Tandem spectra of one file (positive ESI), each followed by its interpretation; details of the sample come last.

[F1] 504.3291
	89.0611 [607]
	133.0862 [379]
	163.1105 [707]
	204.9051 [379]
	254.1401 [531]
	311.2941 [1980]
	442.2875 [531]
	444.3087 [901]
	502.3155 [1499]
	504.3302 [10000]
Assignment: Precursor loses C2H4O2 to 444.3087. RT = 352 s

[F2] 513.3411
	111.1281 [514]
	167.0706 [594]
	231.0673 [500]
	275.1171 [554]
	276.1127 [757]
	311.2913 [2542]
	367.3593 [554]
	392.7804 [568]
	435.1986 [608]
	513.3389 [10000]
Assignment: No annotation. RT = 353 s

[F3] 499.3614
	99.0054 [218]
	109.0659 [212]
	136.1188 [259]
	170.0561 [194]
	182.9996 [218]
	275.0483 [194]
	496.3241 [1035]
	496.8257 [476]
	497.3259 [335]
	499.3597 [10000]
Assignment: Tentative composition C26H52NaO7+. Another ion of the same compound would help confirm this. RT = 356 s

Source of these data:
Species: Homo sapiens
Mass spectrometer: maXis
Study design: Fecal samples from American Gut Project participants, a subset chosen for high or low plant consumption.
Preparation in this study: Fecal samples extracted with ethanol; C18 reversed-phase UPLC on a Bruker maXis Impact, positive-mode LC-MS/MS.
Run details: material: feces; method: C18 RP-UPLC, Bruker maXis Impact, positive mode; extract: ethanol
Data set: AGP high/low plant consumption subset
Accession: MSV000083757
